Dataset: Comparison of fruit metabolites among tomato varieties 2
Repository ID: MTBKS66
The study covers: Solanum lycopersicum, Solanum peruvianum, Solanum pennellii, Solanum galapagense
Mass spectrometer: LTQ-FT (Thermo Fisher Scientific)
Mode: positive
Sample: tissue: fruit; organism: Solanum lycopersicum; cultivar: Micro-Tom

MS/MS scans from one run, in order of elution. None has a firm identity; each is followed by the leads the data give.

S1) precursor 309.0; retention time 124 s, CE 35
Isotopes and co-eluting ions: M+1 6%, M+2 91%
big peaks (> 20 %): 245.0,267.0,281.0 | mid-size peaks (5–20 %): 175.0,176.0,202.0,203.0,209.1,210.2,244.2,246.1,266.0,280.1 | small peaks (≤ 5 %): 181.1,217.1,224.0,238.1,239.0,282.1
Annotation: Likely siloxane background ion. A better scan would help confirm this. Estimated probability 0.93.

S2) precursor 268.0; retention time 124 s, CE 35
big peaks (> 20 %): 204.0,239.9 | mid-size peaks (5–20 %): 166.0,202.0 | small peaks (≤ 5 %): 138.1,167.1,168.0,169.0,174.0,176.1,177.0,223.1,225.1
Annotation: Likely inorganic or metal-containing ion. A better scan would help confirm this. Estimated probability 0.78.

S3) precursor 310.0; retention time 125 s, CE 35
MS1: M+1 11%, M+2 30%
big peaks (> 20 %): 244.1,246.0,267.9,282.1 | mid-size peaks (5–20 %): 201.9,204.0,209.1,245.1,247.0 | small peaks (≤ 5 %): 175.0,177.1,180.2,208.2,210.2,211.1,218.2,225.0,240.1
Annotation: Likely inorganic or metal-containing ion. A better scan would help confirm this. Estimated probability 0.78.

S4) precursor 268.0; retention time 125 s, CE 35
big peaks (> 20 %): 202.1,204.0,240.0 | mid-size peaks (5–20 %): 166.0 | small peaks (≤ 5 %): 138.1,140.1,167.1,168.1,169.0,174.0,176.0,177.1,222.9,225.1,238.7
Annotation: Likely inorganic or metal-containing ion. A better scan would help confirm this. Estimated probability 0.78.

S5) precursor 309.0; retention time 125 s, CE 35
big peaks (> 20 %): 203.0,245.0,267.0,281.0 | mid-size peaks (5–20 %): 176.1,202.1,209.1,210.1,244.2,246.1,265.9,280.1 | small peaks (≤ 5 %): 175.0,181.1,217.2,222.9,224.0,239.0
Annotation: Likely siloxane background ion. A better scan would help confirm this. Estimated probability 0.93.

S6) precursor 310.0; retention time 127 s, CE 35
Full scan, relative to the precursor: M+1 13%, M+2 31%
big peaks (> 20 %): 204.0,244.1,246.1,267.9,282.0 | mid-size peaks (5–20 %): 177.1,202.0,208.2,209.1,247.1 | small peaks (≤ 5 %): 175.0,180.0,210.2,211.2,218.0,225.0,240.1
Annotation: Likely inorganic or metal-containing ion. A better scan would help confirm this. Estimated probability 0.78.

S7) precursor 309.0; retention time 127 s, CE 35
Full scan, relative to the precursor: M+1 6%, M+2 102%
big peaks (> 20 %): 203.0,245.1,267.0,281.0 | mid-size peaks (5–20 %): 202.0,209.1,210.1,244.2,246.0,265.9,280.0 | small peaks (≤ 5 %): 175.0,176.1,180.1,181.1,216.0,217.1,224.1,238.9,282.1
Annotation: Likely siloxane background ion. A better scan would help confirm this. Estimated probability 0.93.

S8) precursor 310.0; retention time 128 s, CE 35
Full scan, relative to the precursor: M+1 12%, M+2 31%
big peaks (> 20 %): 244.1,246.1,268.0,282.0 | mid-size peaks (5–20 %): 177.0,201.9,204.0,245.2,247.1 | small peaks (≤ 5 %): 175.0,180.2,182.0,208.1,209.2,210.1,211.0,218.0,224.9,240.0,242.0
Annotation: Likely inorganic or metal-containing ion. A better scan would help confirm this. Estimated probability 0.78.

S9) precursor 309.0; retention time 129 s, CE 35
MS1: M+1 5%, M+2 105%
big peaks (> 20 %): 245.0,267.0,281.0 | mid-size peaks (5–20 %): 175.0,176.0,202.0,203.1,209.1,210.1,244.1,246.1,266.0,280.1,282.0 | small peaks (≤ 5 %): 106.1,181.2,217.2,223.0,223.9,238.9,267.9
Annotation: Likely siloxane background ion. A better scan would help confirm this. Estimated probability 0.93.

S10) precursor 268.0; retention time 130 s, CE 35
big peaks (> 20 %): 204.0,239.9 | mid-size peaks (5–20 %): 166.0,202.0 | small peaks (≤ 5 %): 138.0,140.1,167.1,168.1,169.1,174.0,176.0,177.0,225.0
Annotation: Likely inorganic or metal-containing ion. A better scan would help confirm this. Estimated probability 0.78.

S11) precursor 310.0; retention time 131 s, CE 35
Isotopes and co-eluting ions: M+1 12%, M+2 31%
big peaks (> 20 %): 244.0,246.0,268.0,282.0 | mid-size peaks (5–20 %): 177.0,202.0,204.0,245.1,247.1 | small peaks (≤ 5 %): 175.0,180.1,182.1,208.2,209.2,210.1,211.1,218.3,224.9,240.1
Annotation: Likely inorganic or metal-containing ion. A better scan would help confirm this. Estimated probability 0.78.

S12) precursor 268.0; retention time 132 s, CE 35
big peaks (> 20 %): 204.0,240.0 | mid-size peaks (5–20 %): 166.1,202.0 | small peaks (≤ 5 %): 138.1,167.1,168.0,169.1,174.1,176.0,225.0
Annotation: Likely inorganic or metal-containing ion. A better scan would help confirm this. Estimated probability 0.78.

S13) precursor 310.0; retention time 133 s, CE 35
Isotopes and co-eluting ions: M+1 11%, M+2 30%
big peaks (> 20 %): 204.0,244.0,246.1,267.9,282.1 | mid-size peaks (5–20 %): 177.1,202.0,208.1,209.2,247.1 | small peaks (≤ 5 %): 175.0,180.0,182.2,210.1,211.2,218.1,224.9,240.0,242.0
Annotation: Likely inorganic or metal-containing ion. A better scan would help confirm this. Estimated probability 0.78.

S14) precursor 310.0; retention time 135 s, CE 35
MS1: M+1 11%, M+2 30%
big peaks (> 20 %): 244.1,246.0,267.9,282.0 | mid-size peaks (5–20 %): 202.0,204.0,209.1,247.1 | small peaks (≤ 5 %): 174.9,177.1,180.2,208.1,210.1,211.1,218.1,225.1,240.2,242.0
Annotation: Likely inorganic or metal-containing ion. A better scan would help confirm this. Estimated probability 0.78.

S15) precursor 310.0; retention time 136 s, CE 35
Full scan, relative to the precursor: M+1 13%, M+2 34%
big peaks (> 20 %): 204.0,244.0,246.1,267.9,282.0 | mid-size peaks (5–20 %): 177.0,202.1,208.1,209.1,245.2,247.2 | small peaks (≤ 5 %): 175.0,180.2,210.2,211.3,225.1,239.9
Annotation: Likely inorganic or metal-containing ion. A better scan would help confirm this. Estimated probability 0.78.

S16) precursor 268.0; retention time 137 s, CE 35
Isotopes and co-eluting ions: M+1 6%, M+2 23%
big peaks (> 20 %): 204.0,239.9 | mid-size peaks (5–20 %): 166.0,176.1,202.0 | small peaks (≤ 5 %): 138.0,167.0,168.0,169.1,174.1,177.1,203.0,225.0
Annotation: Likely inorganic or metal-containing ion. A better scan would help confirm this. Estimated probability 0.78.
